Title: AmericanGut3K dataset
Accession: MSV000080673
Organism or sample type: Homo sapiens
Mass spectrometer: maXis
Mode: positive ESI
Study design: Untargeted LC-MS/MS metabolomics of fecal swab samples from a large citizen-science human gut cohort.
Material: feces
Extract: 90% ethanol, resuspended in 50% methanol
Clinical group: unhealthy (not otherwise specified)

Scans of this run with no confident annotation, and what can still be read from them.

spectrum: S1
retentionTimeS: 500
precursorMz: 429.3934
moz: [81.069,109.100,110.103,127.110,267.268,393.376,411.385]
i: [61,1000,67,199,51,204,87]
ann: [null,"C8H13+",null,null,"C18H35O+",null,"C26H51O3+ (loss of H2O)"]
Result: Best ion formula, uncertain: C26H53O4+. A better scan would help confirm this. Confidence 0.81.

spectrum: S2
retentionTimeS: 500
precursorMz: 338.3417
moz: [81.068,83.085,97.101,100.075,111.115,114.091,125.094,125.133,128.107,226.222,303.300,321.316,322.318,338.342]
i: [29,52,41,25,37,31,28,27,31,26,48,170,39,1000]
ann: [null,"C6H11+","C7H13+","C5H10NO+",null,"C6H12NO+",null,"C9H17+","C7H14NO+",null,null,"C22H41O+ (loss of NH3)",null,"C22H44NO+ (precursor)"]
Result: A weak lead: FA 22:1 amide, C22H43NO, [M+H]+. Confidence 0.50.

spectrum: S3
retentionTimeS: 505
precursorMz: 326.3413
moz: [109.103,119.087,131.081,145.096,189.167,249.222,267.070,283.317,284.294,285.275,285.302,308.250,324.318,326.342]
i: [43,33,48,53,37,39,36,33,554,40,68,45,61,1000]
ann: [null,null,null,null,null,null,null,null,"C18H38NO+ (loss of C3H6)",null,null,null,null,"C21H44NO+ (precursor)"]
Result: Best ion formula, uncertain: C21H44NO+. Confidence 0.78.

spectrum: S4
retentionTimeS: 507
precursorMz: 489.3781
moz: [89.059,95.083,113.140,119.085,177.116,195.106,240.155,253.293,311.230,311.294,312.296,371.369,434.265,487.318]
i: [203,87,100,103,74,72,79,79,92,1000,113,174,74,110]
ann: [null,null,null,"C9H11+",null,null,null,null,null,"C20H39O2+",null,null,null,null]
Result: Best ion formula, uncertain: C27H53O7+. Confidence 0.81.
Candidates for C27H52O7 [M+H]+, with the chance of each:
CCCCCCCCCCCCCCCCCC(=O)OCCOCCOCCOCCC(=O)O: 6%
CCCCCCCCCCCCCCCCCC(=O)OCCOCCOCCOCC(=O)OC: 4%
none of these: 90%

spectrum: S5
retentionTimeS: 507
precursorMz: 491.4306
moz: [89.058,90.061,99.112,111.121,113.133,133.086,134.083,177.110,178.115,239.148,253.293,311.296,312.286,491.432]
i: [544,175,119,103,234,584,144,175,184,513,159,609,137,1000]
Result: Likely formula C28H58O6 ([M+H]+, ion C28H59O6+).

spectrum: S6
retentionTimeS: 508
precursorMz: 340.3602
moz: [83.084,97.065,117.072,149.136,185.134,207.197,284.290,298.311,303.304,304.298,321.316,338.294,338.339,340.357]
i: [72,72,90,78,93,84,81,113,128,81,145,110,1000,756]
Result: Losses from the precursor: C3H6 to 298.311.

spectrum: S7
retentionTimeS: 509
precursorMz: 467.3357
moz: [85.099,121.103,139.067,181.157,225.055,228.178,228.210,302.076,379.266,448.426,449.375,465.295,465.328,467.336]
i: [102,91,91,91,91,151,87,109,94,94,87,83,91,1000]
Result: Best ion formula, uncertain: C27H47O6+. A better scan would help confirm this.

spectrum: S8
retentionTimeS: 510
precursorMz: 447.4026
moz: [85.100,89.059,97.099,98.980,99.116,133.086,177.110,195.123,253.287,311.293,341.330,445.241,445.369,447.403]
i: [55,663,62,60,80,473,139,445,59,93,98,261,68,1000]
ann: ["C6H13+",null,null,null,"C7H15+",null,null,"C8H19O5+",null,null,null,null,null,"C26H55O5+ (precursor)"]
Result: Tentatively 2-[2-[2-(2-octadecoxyethoxy)ethoxy]ethoxy]ethanol, CCCCCCCCCCCCCCCCCCOCCOCCOCCOCCO or a related isomer (C26H54O5, [M+H]+). A better scan would help confirm this. Confidence 0.62.
Candidates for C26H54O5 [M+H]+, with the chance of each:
2-[2-[2-(2-octadecoxyethoxy)ethoxy]ethoxy]ethanol, CCCCCCCCCCCCCCCCCCOCCOCCOCCOCCO: 62%
none of these: 38%

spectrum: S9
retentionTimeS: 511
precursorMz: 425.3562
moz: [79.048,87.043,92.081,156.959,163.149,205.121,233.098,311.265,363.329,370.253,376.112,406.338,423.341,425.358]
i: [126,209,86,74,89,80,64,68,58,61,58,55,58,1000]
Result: By mass alone: 163.149 C12H19+.

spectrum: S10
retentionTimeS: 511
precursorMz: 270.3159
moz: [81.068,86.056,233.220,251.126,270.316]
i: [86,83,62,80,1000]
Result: Composition C18H40N+; not identified further. A better scan would help confirm this.

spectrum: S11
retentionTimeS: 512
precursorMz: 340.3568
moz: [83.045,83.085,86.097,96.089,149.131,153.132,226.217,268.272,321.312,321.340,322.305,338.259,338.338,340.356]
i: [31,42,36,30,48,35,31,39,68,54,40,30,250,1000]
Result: Composition C22H46NO+; not identified further. A better scan would help confirm this.

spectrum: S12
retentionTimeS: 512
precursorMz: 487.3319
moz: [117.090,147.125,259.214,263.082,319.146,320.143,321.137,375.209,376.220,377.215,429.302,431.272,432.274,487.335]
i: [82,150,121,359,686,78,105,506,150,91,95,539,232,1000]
ann: [null,null,null,"C14H16O3P+","C18H24O3P+",null,null,"C22H32O3P+",null,null,null,"C26H40O3P+ (loss of C4H8)",null,"C30H48O3P+ (precursor)"]
Result: Composition C30H48O3P+; not identified further. A better scan would help confirm this. Confidence 0.93.
Candidates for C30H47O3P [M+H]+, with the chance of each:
bis(2,4-ditert-butylphenyl) ethyl phosphite, CCOP(Oc1ccc(C(C)(C)C)cc1C(C)(C)C)Oc1ccc(C(C)(C)C)cc1C(C)(C)C: 11%
none of these: 89%

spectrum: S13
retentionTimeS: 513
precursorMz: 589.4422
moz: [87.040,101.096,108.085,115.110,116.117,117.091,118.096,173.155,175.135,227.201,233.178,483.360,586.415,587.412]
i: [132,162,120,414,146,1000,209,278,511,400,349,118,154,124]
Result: By mass alone: 117.091 C6H13O2+, 116.117 C5H14N3+.

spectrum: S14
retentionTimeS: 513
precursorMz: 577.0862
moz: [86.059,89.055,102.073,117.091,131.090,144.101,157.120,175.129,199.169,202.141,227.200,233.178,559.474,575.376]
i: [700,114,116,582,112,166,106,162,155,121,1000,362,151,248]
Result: By mass alone: 86.059 C4H8NO+.

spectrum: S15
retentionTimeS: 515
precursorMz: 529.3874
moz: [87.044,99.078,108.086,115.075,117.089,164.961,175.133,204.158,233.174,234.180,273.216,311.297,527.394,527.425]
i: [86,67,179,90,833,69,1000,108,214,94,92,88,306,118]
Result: Best ion formula, uncertain: C33H53O5+. A better scan would help confirm this. Much of the strong signal is not assigned to this ion.

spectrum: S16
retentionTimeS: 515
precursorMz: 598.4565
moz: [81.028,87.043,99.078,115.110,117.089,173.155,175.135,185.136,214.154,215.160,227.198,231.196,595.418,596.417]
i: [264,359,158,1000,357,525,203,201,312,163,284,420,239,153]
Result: Best ion formula, uncertain: C30H64NO10+. A better scan would help confirm this.

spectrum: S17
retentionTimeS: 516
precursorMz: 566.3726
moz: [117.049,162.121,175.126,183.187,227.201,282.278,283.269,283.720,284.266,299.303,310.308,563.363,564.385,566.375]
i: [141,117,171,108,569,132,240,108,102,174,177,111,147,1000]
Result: No annotation.

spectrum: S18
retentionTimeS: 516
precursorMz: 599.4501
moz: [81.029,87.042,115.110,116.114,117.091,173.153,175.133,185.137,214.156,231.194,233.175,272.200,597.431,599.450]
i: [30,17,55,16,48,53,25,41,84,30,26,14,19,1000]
ann: [null,null,null,null,"C6H13O2+","C10H21O2+","C9H19O3+",null,null,"C13H27O3+","C12H25O4+",null,null,"C32H64NaO8+ (precursor)"]
Result: Best ion formula, uncertain: C32H64NaO8+. A better scan would help confirm this. Confidence 0.76.

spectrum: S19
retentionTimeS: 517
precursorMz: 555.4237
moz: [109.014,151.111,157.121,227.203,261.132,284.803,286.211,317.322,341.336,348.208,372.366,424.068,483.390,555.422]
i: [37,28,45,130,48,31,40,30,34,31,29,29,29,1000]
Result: Best ion formula, uncertain: C30H60NaO7+. A better scan would help confirm this.

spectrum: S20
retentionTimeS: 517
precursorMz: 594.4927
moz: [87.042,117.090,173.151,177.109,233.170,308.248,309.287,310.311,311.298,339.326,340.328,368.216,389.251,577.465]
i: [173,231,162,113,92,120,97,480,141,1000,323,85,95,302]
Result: Best ion formula, uncertain: C32H68NO8+. Another ion of the same compound would help confirm this.

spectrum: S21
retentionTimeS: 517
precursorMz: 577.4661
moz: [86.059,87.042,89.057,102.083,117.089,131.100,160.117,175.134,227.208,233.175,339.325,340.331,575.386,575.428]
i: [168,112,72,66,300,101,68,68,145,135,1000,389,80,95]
ann: [null,null,null,null,null,null,null,null,null,"C12H25O4+","C22H43O2+",null,null,null]
Result: Best ion formula, uncertain: C32H65O8+. Confidence 0.59.

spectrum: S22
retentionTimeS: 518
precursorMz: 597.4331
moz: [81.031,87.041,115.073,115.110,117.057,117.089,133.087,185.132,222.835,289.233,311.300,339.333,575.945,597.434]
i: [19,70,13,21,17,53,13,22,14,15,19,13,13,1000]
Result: Best ion formula, uncertain: C32H62NaO8+. Another ion of the same compound would help confirm this.

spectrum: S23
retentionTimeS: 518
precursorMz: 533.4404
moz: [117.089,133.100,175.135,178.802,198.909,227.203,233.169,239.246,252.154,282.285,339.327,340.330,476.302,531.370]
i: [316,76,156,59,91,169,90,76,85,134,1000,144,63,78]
ann: [null,"C10H13+",null,null,null,null,null,null,null,null,"C22H43O2+",null,null,null]
Result: Likely formula C30H60O7 ([M+H]+, ion C30H61O7+). A better scan would help confirm this. Confidence 0.92.
Candidates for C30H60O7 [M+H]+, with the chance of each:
CCCCCCCCCCCCCCCCCCCC(=O)OCCOCCOCCOCCOCCO (in silico): 13%
none of these: 87%

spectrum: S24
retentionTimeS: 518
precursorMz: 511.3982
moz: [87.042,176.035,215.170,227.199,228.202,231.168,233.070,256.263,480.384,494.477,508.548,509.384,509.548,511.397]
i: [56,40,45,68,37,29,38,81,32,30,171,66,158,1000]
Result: Best ion formula, uncertain: C28H56NaO6+. A better scan would help confirm this.

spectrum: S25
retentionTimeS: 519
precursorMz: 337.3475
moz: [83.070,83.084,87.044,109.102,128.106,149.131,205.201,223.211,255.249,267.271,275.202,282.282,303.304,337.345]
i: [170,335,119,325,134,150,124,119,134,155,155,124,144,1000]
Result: Composition C23H45O+; not identified further. A better scan would help confirm this.

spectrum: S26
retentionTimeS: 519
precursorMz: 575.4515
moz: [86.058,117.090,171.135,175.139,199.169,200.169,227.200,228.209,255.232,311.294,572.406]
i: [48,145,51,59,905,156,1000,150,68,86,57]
ann: [null,"C6H13O2+",null,null,"C12H23O2+",null,"C14H27O2+",null,"C16H31O2+","C20H39O2+",null]
Result: Tentatively CCCCCCCCCCCC(=O)OCCOCCOCCOCCOCCOC(=O)CCCCCCCCC or a related isomer (C32H62O8, [M+H]+). Class: Glycerolipids. Confidence 0.68.
Candidates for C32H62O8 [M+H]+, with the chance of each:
CCCCCCCCCCCC(=O)OCCOCCOCCOCCOCCOC(=O)CCCCCCCCC: 68%
none of these: 32%

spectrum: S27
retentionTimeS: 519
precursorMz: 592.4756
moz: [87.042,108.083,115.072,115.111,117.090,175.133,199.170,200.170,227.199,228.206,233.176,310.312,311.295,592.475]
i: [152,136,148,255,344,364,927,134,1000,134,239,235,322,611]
ann: [null,null,null,"C7H15O+","C6H13O2+","C9H19O3+",null,null,"C14H27O2+",null,"C12H25O4+",null,"C20H39O2+","C32H66NO8+ (precursor)"]
Result: Best ion formula, uncertain: C32H66NO8+. A better scan would help confirm this. Confidence 0.77.

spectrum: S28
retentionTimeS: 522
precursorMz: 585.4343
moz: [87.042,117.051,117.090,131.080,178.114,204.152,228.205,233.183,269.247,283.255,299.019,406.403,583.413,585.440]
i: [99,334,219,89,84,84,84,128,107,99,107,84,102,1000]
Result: Unknown.

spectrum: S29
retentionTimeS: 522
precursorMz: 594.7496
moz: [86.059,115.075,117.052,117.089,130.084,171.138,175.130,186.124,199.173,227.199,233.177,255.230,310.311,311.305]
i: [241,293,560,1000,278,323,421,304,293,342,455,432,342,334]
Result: By mass alone: 171.138 C10H19O2+, 86.059 C4H8NO+.
